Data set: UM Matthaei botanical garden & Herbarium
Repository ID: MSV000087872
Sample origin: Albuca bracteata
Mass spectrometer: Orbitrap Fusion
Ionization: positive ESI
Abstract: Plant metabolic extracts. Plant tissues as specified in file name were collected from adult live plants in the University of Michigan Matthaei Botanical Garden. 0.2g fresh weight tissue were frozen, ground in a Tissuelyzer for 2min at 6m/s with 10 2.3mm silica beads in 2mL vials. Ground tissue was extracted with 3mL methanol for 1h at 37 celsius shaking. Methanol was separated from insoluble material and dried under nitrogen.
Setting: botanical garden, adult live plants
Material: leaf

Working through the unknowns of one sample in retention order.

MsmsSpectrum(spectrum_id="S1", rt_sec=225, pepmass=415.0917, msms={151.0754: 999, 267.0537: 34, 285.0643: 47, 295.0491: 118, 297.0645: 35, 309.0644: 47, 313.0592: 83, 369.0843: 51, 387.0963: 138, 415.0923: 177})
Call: Losses from the precursor: CO to 387.0963. Tentative formulas, best first: C15H19N4O8S+ 0.39.

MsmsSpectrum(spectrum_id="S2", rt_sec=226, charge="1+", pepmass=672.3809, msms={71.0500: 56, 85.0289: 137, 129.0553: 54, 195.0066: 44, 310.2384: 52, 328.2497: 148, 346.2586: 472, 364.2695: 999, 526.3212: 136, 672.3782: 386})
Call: Losses from the precursor: C6H10O4 to 526.3212. Tentative formulas, best first: C30H58NO15+ 0.82. If C30H58NO15+: main product ions: 526.3212 C24H48NO11+, 364.2695 C18H38NO6+, 346.2586 C18H36NO5+, 328.2497 C18H34NO4+, 310.2384 C18H32NO3+, 129.0553 C6H9O3+, 85.0289 C4H5O2+, 71.0500 C4H7O+.

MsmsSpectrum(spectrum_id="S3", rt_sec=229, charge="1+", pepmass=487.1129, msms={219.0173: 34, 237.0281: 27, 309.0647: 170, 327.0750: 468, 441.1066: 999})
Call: Likely metal adduct ion.

MsmsSpectrum(spectrum_id="S4", rt_sec=233, charge="1+", pepmass=434.2026, msms={71.0498: (485, "C4H7O+"), 75.0447: (53, "C3H7O2+"), 83.0497: (56, "C5H7O+"), 85.0290: (999, "C4H5O2+"), 91.0547: (160, "C7H7+"), 97.0288: (63, "C5H5O2+"), 111.0444: (55, "C6H7O2+"), 129.0548: (754, "C6H9O3+"), 147.0652: (312, "C6H11O4+"), 164.0918: (103, "C6H14NO4+")})
Call: Tentatively CC1OC(OC2C(OCc3ccccc3)OC(CO)C(O)C2O)C(O)C(O)C1O or a related isomer (C19H28O10, [M+NH4]+). Likely class: Organooxygen compounds.
Candidates for C19H28O10 [M+NH4]+, with the chance of each: hydrangeifolin I, CC1OC(OCC2OC(OCc3ccccc3)C(O)C(O)C2O)C(O)C(O)C1O: 15% | CC1OC(OC2C(OCc3ccccc3)OC(CO)C(O)C2O)C(O)C(O)C1O: 12% | other: 73%

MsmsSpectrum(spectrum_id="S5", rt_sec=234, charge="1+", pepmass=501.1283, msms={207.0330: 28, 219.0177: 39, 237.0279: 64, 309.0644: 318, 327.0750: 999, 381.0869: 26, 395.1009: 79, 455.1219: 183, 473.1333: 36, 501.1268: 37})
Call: Losses from the precursor: CH2O2 to 455.1219. Tentative formulas, best first: C19H25N4O10S+ 0.37.

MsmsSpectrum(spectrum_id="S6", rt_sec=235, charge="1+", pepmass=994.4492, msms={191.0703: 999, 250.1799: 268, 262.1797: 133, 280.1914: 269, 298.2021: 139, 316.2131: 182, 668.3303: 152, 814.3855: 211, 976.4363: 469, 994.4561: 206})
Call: Losses from the precursor: H2O to 976.4363, C6H12O6 to 814.3855.

MsmsSpectrum(spectrum_id="S7", rt_sec=236, charge="1+", pepmass=700.2817, msms={137.0597: (779, "C8H9O2+"), 161.0599: (146, "C10H9O2+"), 175.0753: (224, "C11H11O2+"), 187.0758: (103, "C12H11O2+"), 251.1064: (58, "C17H15O2+"), 279.1013: (306, "C18H15O3+"), 291.1017: (85, "C19H15O3+"), 311.1276: (999, "C19H19O4+"), 323.1277: (342, "C20H19O4+"), 341.1381: (90, "C20H21O5+")})
Call: Tentatively COc1cc(C2Oc3c(OC)cc(C=CCOC4OC(CO)C(O)C(O)C4O)cc3C2CO)ccc1OC1OC(CO)C(O)C(O)C1O or a related isomer (C32H42O16, [M+NH4]+).

MsmsSpectrum(spectrum_id="S8", rt_sec=240, charge="1+", pepmass=658.3286, msms={85.0289: (100, "C4H5O2+"), 127.0392: (44, "C6H7O3+"), 132.0656: 32, 145.0492: (56, "C6H9O4+"), 280.1902: 32, 298.2014: (71, "C16H28NO4+"), 316.2119: (172, "C16H30NO5+"), 334.2221: (999, "C16H32NO6+"), 496.2780: (46, "C22H42NO11+ (C6H10O5 lost)"), 658.3271: (377, "precursor")})
Call: Likely formula C28H51NO16 ([M+H]+, ion C28H52NO16+).

MsmsSpectrum(spectrum_id="S9", rt_sec=240, pepmass=556.3333, msms={85.0289: (575, "C4H5O2+"), 109.1015: (227, "C8H13+"), 123.1169: (354, "C9H15+"), 127.0392: (233, "C6H7O3+"), 137.1327: (147, "C10H17+"), 145.0495: (877, "C6H9O4+"), 163.0603: (420, "C6H11O5+"), 179.1794: (873, "C13H23+"), 197.1901: (999, "C13H25O+"), 359.2426: (196, "C19H35O6+ (C6H15NO6 lost)")})
Call: Tentatively CC(CCC1C(C)CC(OC2OC(CO)C(O)C(O)C2O)CC1(C)C)OC1OC(CO)C(O)C(O)C1O or a related isomer (C25H46O12, [M+NH4]+).

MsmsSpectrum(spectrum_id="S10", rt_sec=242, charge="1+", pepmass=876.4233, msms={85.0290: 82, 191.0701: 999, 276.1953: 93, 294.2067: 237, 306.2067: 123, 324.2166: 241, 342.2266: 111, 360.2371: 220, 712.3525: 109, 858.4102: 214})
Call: Losses from the precursor: H2O to 858.4102. Low-mass fragments fit 85.0290 C4H5O2+.

MsmsSpectrum(spectrum_id="S11", rt_sec=243, charge="1+", pepmass=452.2856, msms={73.0290: (62, "C3H5O2+"), 132.0659: 42, 266.2123: 32, 284.2213: (59, "C16H30NO3+ (C5H12O6 lost)"), 302.2323: (240, "C16H32NO4+ (C5H10O5 lost)"), 320.2430: (999, "C16H34NO5+ (C5H8O4 lost)"), 362.2559: 24, 411.1982: 30, 434.2751: (72, "C21H40NO8+ (H2O lost)"), 452.2853: (684, "precursor")})
Call: Composition C21H42NO9+; not identified further. A better scan would help confirm this.

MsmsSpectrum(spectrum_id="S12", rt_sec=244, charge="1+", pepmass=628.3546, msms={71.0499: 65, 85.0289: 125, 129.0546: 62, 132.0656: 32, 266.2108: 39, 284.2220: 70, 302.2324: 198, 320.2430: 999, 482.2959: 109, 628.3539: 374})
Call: Losses from the precursor: C6H10O4 to 482.2959. Tentative formulas, best first: C28H54NO14+ 0.80. If right, neutral C28H53NO14, [M+H]+. If C28H54NO14+: fragment formulas: 482.2959 C22H44NO10+, 320.2430 C16H34NO5+, 302.2324 C16H32NO4+, 284.2220 C16H30NO3+, 129.0546 C6H9O3+, 85.0289 C4H5O2+, 71.0499 C4H7O+.

MsmsSpectrum(spectrum_id="S13", rt_sec=246, charge="1+", pepmass=626.2667, msms={71.0500: (57, "C4H7O+"), 85.0290: (204, "C4H5O2+"), 91.0549: 34, 121.0649: (999, "C8H9O+"), 129.0549: (167, "C6H9O3+"), 145.0505: 37, 147.0658: (82, "C6H11O4+"), 219.1028: (51, "C13H15O3+"), 336.1865: 36, 336.2213: 40})
Call: Likely formula C26H40O16 ([M+NH4]+, ion C26H44NO16+). A better scan would help confirm this.

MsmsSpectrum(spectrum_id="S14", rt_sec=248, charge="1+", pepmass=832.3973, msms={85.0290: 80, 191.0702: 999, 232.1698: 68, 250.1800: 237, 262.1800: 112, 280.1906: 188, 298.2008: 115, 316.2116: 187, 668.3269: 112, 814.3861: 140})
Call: Losses from the precursor: H2O to 814.3861. Low-mass fragments fit 85.0290 C4H5O2+.

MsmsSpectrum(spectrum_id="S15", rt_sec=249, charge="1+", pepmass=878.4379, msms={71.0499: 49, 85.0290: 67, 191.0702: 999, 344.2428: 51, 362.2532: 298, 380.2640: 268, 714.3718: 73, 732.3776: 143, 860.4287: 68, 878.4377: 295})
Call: Losses from the precursor: C6H10O4 to 732.3776. Low-mass fragments fit 85.0290 C4H5O2+.

MsmsSpectrum(spectrum_id="S16", rt_sec=251, charge="1+", pepmass=787.2796, msms={141.8255: 70, 205.0470: (649, "C9H10NaO4+"), 282.7051: 64, 377.1219: 77, 415.1362: (95, "C20H24NaO8+"), 452.0979: 65, 607.2173: (87, "C31H36NaO11+ (C6H12O6 lost)"), 609.2278: (133, "C31H38NaO11+ (C6H10O6 lost)"), 763.3763: 71, 787.2801: (999, "precursor")})
Call: Likely formula C37H48O17 ([M+Na]+, ion C37H48NaO17+). A better scan would help confirm this.

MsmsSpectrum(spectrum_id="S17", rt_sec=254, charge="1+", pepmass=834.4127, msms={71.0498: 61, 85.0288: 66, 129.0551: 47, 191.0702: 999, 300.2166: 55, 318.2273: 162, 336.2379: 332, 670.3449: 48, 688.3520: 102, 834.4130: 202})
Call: Losses from the precursor: C6H10O4 to 688.3520. Low-mass fragments fit 85.0288 C4H5O2+, 71.0498 C4H7O+.

MsmsSpectrum(spectrum_id="S18", rt_sec=254, charge="1+", pepmass=899.4660, msms={85.0289: (435, "C4H5O2+"), 97.0286: (131, "C5H5O2+"), 127.0393: (120, "C6H7O3+"), 145.0495: (238, "C6H9O4+"), 167.1069: (209, "C10H15O2+"), 251.1794: (466, "C19H23+"), 269.1899: (999, "C19H25O+"), 395.2949: (183, "C27H39O2+"), 413.3049: (779, "C27H41O3+"), 575.3614: (155, "C26H55O13+")})
Call: Tentative composition C45H71O18+.

MsmsSpectrum(spectrum_id="S19", rt_sec=256, charge="1+", pepmass=448.2188, msms={71.0498: (453, "C4H7O+"), 75.0447: (48, "C3H7O2+"), 83.0497: (51, "C5H7O+"), 85.0289: (999, "C4H5O2+"), 111.0444: (54, "C6H7O2+"), 127.0391: (76, "C6H7O3+"), 129.0547: (777, "C6H9O3+"), 145.0495: (120, "C6H9O4+"), 147.0651: (340, "C6H11O4+"), 164.0917: (111, "C6H14NO4+")})
Call: Tentatively CC1OC(OC2C(O)C(CO)OC(OCCc3ccccc3)C2O)C(O)C(O)C1O or a related isomer (C20H30O10, [M+NH4]+).
Candidates for C20H30O10 [M+NH4]+, with the chance of each: 2-Phenylethyl D-rutinoside, CC1OC(OCC2OC(OCCc3ccccc3)C(O)C(O)C2O)C(O)C(O)C1O: 30% | CC1OC(OC2C(O)C(CO)OC(OCCc3ccccc3)C2O)C(O)C(O)C1O: 5% | CC1OC(OC2C(OCCc3ccccc3)OC(CO)C(O)C2O)C(O)C(O)C1O: 4% | other: 61%

MsmsSpectrum(spectrum_id="S20", rt_sec=256, charge="1+", pepmass=533.2597, msms={107.0859: (48, "C8H11+"), 121.1010: 28, 133.1012: (999, "C10H13+"), 135.0805: (45, "C9H11O+"), 137.0961: (383, "C9H13O+"), 149.1325: (105, "C11H17+"), 163.1482: 32, 173.1325: (51, "C13H17+"), 191.1429: (875, "C13H19O+"), 209.1536: (300, "C13H21O2+")})
Call: Tentatively CC1=CC(=O)CC(C)(C)C1C=CC(C)OC1OC(CO)C(O)C(O)C1OC1OC(CO)C(O)C(O)C1O or a related isomer (C25H40O12, [M+H]+).
Candidates for C25H40O12 [M+H]+, with the chance of each: CC1=CC(=O)CC(C)(C)C1C=CC(C)OC1OC(CO)C(O)C(O)C1OC1OC(CO)C(O)C(O)C1O: 12% | CC1=CC(=O)CC(C)(C)C1C=CC(C)OC1OC(COC2OC(CO)C(O)C(O)C2O)C(O)C(O)C1O: 11% | other: 77%

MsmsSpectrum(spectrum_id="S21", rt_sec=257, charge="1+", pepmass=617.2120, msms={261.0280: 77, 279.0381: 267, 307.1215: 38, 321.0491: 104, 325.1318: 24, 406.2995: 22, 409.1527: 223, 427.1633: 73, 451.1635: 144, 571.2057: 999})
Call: Losses from the precursor: CH2O2 to 571.2057. Tentative formulas, best first: C33H33N2O10+ 0.35.

MsmsSpectrum(spectrum_id="S22", rt_sec=257, charge="1+", pepmass=787.4113, msms={85.0289: (938, "C4H5O2+"), 97.0289: (274, "C5H5O2+"), 109.0651: (234, "C7H9O+"), 127.0391: (415, "C6H7O3+"), 145.0496: (698, "C6H9O4+"), 167.1066: (330, "C10H15O2+"), 267.1742: (723, "C19H23O+"), 283.1696: (161, "C19H23O2+"), 285.1846: (570, "C19H25O2+"), 463.3053: (999, "C27H43O6+")})
Call: Likely formula C39H62O16 ([M+H]+, ion C39H63O16+).

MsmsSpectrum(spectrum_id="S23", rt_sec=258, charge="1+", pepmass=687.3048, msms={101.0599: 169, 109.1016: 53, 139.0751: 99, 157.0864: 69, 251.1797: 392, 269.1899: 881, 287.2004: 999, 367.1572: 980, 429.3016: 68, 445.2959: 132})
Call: Tentative composition C32H48NO15+. What was isolated is the M+1 isotope of that ion.

MsmsSpectrum(spectrum_id="S24", rt_sec=259, charge="1+", pepmass=769.4015, msms={85.0291: (318, "C4H5O2+"), 127.0390: (126, "C6H7O3+"), 145.0502: (276, "C6H9O4+"), 241.1586: (345, "C17H21O+"), 283.1696: (762, "C19H23O2+"), 301.1798: (229, "C19H25O3+"), 313.2148: (96, "C21H29O2+"), 409.2735: (133, "C27H37O3+"), 427.2823: (375, "C27H39O4+"), 445.2955: (999, "C27H41O5+")})
Call: Tentative composition C39H61O15+.

MsmsSpectrum(spectrum_id="S25", rt_sec=259, charge="1+", pepmass=400.2003, msms={60.0452: 27, 132.0656: (100, "C5H10NO3+"), 224.2007: (57, "C14H26NO+ (C2H8O7S lost)"), 248.2010: 22, 266.2113: 104, 284.2219: 416, 302.2325: (999, "C16H32NO4+ (H2O4S lost)"), 320.2431: (356, "C16H34NO5+ (SO3 lost)"), 382.1888: 36, 400.1994: (216, "precursor")})
Call: Likely formula C16H33NO8S ([M+H]+, ion C16H34NO8S+).

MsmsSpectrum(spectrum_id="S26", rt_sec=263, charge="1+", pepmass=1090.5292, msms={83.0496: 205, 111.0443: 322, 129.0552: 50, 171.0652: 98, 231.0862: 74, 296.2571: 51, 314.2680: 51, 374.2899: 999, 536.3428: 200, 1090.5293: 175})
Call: Low-mass fragments fit 111.0443 C6H7O2+, 83.0496 C5H7O+.

MsmsSpectrum(spectrum_id="S27", rt_sec=263, charge="1+", pepmass=525.2543, msms={209.1331: 35, 227.1432: 30, 301.1803: 31, 336.2066: 26, 409.2768: 21, 427.2833: (141, "C27H39O4+ (H2O4S lost)"), 445.2948: (999, "C27H41O5+ (SO3 lost)")})
Call: Likely formula C27H40O8S ([M+H]+, ion C27H41O8S+).

MsmsSpectrum(spectrum_id="S28", rt_sec=264, charge="1+", pepmass=693.3519, msms={81.0706: (168, "C6H9+"), 99.0808: (418, "C6H11O+"), 253.1951: (350, "C19H25+"), 269.1900: (637, "C19H25O+"), 271.2056: (728, "C19H27O+"), 299.2368: (165, "C21H31O+"), 367.1568: (215, "C19H27O5S+"), 379.2993: (462, "C27H39O+"), 397.3100: (999, "C27H41O2+"), 415.3181: 215})
Call: Tentative composition C33H57O13S+.
Candidates for C33H56O13S [M+H]+, with the chance of each: CC(C)C(C=CC(C)C1CC(O)C2C1(C)CCC1C3(C)CCC(O)CC3C(O)CC12O)OC1OC(COS(=O)(=O)O)C(O)C(O)C1O: 14% | other: 86%

MsmsSpectrum(spectrum_id="S29", rt_sec=265, charge="1+", pepmass=1000.4233, msms={181.0493: (393, "C9H9O4+"), 199.0599: 33, 298.2010: (56, "C16H28NO4+"), 316.2115: (179, "C16H30NO5+"), 325.0921: (47, "C15H17O8+"), 334.2220: (999, "C16H32NO6+"), 343.1015: (48, "C15H19O9+"), 376.2327: 31, 496.2750: 208, 1000.4219: (225, "precursor")})
Call: Likely formula C28H29NO7 ([2M+NH4]+, ion C56H62N3O14+). This ion alone may not settle the call.

MsmsSpectrum(spectrum_id="S30", rt_sec=268, charge="1+", pepmass=952.5106, msms={85.0289: (804, "C4H5O2+"), 127.0392: (399, "C6H7O3+"), 145.0494: (873, "C6H9O4+"), 147.1169: (257, "C11H15+"), 163.0601: (296, "C6H11O5+"), 167.1068: (294, "C10H15O2+"), 269.1899: (998, "C19H25O+"), 287.2003: (503, "C19H27O2+"), 413.3045: (357, "C27H41O3+"), 431.3154: (999, "C27H43O4+")})
Call: Likely formula C45H74O20 ([M+NH4]+, ion C45H78NO20+).
Candidates for C45H74O20 [M+NH4]+, with the chance of each: CC(CCC1(O)OC2CC3C4CCC5CC(OC6OC(CO)C(O)C(O)C6OC6OC(CO)C(O)C(O)C6O)CCC5(C)C4CC(=O)C3(C)C2C1C)COC1OC(CO)C(O)C(O)C1O: 6% | Ampeloside Bs1, CC1CCC2(OC1)OC1CC3C4CC(O)C5CC(OC6OC(CO)C(OC7OC(CO)C(O)C(OC8OC(CO)C(O)C(O)C8O)C7O)C(O)C6O)C(O)CC5(C)C4CCC3(C)C1C2C: 5% | other: 89%

MsmsSpectrum(spectrum_id="S31", rt_sec=269, charge="1+", pepmass=860.4277, msms={85.0289: (74, "C4H5O2+"), 191.0701: (999, "C11H11O3+"), 278.2114: (229, "C17H28NO2+"), 290.2107: (122, "C18H28NO2+"), 308.2218: (200, "C18H30NO3+"), 326.2318: (112, "C18H32NO4+"), 344.2431: (203, "C18H34NO5+"), 696.3596: (109, "C35H54NO13+ (C6H12O5 lost)"), 842.4152: (205, "C41H64NO17+ (H2O lost)"), 860.4313: (77, "precursor")})
Call: Tentative composition C41H66NO18+.

MsmsSpectrum(spectrum_id="S32", rt_sec=269, charge="1+", pepmass=1019.5073, msms={85.0289: (382, "C4H5O2+"), 115.0392: (176, "C5H7O3+"), 129.0548: (246, "C6H9O3+"), 251.1791: (353, "C19H23+"), 269.1898: (999, "C19H25O+"), 287.2002: (632, "C19H27O2+"), 411.2891: (225, "C27H39O3+"), 429.2995: (312, "C27H41O4+"), 447.3107: (206, "C27H43O5+"), 839.4403: (219, "C43H67O16+ (C6H12O6 lost)")})
Call: Likely formula C49H78O22 ([M+H]+, ion C49H79O22+).

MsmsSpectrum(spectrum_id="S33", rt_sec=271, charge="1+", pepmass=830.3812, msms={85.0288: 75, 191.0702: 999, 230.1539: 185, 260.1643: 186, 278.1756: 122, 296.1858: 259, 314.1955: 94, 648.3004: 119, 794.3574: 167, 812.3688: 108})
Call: Losses from the precursor: H2O to 812.3688, 2 H2O to 794.3574. Low-mass fragments fit 85.0288 C4H5O2+.

MsmsSpectrum(spectrum_id="S34", rt_sec=271, charge="1+", pepmass=835.3786, msms={85.0289: (768, "C4H5O2+"), 97.0288: (227, "C5H5O2+"), 127.0391: (342, "C6H7O3+"), 145.0496: (507, "C6H9O4+"), 167.1067: (340, "C10H15O2+"), 251.1792: (310, "C19H23+"), 269.1899: (764, "C19H25O+"), 287.2004: (999, "C19H27O2+"), 367.1570: (439, "C19H27O5S+"), 431.3156: (844, "C27H43O4+")})
Call: Likely formula C39H62O17S ([M+H]+, ion C39H63O17S+). Likely class: Steroids and steroid derivatives.
